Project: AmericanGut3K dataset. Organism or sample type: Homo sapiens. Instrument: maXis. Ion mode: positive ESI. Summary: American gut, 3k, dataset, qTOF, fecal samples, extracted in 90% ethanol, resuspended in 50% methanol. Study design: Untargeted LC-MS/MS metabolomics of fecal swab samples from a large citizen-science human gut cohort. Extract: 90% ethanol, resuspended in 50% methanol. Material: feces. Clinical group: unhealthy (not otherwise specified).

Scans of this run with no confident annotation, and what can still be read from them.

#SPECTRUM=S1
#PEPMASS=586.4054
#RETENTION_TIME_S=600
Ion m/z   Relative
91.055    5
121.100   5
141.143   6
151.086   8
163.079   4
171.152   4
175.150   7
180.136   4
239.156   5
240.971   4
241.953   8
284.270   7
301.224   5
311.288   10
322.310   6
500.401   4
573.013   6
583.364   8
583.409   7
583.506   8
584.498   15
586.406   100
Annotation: Losses from the precursor: C3H2O3 to 500.401. Low-mass fragments fit 121.100 C9H13+, 91.055 C7H7+. Possible markers: 91.055 (benzyl or tropylium).

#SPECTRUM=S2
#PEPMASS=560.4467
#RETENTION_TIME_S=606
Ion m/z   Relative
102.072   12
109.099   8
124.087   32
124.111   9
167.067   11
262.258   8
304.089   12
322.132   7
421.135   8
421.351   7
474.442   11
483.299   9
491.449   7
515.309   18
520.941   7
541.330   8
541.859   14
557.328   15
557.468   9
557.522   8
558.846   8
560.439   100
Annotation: Losses from the precursor: C3H2O3 to 474.442. Low-mass fragments fit 124.111 C8H14N+.

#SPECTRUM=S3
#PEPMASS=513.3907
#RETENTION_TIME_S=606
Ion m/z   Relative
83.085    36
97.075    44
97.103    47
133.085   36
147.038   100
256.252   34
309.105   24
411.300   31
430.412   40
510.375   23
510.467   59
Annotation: Ion formula probably C33H53O4+. This scan alone may not settle the call.

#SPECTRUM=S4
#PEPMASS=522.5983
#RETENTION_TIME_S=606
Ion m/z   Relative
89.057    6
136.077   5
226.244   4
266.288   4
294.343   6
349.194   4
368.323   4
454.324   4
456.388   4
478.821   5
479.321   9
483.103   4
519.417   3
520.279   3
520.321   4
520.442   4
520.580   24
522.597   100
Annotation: Ion formula probably C36H76N+. This scan alone may not settle the call.

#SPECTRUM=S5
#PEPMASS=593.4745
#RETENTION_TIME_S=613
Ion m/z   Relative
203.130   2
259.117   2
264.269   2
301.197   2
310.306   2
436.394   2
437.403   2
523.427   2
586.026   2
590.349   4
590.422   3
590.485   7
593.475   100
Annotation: Ion formula probably C36H65O6+. This scan alone may not settle the call.

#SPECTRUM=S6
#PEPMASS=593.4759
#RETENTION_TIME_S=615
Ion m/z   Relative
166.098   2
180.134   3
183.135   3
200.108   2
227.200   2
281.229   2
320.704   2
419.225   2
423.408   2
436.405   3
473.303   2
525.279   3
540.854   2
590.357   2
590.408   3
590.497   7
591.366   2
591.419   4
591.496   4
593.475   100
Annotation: Ion formula probably C36H65O6+. This scan alone may not settle the call.

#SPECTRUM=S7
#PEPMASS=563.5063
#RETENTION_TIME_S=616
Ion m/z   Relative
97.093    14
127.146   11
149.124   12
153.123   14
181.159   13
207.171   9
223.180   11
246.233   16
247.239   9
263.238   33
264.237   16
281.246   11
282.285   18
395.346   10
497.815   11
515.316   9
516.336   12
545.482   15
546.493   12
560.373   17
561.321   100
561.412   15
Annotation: Ion formula probably C36H67O4+. This scan alone may not settle the call. Much of the strong signal is not assigned to this ion.

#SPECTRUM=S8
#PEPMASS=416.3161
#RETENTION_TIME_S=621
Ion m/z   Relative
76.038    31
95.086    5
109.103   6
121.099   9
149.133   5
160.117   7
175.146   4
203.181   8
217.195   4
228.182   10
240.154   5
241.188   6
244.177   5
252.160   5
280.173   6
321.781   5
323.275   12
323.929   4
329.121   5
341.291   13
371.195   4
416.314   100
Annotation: The ion is C26H42NO3+. This scan alone may not settle the call.

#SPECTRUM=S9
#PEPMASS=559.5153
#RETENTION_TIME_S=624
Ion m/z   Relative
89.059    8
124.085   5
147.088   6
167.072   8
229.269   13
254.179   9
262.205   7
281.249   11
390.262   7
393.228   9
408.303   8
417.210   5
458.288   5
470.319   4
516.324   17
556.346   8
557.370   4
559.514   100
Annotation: The ion is C34H68N2NaO2+. Another ion of the same compound would help confirm this.

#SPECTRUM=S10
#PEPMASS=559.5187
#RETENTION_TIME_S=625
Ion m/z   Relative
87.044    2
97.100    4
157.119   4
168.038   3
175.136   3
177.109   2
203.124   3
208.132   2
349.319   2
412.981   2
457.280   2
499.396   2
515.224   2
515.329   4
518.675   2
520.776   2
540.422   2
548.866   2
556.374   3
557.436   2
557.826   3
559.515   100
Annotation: Ion formula probably C34H68N2NaO2+. Another ion of the same compound would help confirm this.

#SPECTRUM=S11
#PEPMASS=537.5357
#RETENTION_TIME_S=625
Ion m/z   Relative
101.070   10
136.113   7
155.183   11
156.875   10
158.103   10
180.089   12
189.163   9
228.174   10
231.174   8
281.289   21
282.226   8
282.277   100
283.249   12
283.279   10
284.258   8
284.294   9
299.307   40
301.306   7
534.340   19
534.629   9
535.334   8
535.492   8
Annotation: Ion formula probably C34H69N2O2+.

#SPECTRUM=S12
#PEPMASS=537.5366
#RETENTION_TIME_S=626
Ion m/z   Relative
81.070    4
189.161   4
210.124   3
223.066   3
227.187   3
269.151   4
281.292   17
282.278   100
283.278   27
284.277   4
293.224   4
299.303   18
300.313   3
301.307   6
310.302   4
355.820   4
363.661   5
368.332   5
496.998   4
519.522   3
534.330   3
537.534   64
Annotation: [M+H]+ of C34H68N2O2; a weak lead is N-[2-(hexadecanoylamino)ethyl]hexadecanamide, CCCCCCCCCCCCCCCC(=O)NCCNC(=O)CCCCCCCCCCCCCCC or something close to it. Class: Fatty Acyls. (p = 0.65).
Candidates for C34H68N2O2 [M+H]+, with the chance of each: 0.65 N-[2-(hexadecanoylamino)ethyl]hexadecanamide, CCCCCCCCCCCCCCCC(=O)NCCNC(=O)CCCCCCCCCCCCCCC | 0.35 not listed

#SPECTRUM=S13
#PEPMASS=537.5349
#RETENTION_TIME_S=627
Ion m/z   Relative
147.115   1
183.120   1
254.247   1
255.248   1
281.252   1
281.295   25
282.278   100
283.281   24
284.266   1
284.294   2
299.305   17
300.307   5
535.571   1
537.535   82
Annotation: [M+H]+ of C34H68N2O2; a weak lead is N-[2-(hexadecanoylamino)ethyl]hexadecanamide, CCCCCCCCCCCCCCCC(=O)NCCNC(=O)CCCCCCCCCCCCCCC or something close to it. Class: Fatty Acyls. (p = 0.68).
Candidates for C34H68N2O2 [M+H]+, with the chance of each: 0.68 N-[2-(hexadecanoylamino)ethyl]hexadecanamide, CCCCCCCCCCCCCCCC(=O)NCCNC(=O)CCCCCCCCCCCCCCC | 0.32 not listed

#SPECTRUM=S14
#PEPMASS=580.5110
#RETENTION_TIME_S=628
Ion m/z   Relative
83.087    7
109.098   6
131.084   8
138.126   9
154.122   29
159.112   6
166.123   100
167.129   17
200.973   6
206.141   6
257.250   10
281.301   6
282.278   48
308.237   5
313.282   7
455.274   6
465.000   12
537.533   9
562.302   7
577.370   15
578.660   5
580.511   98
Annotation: Low-mass fragments fit 166.123 C10H16NO+, 131.084 C10H11+.
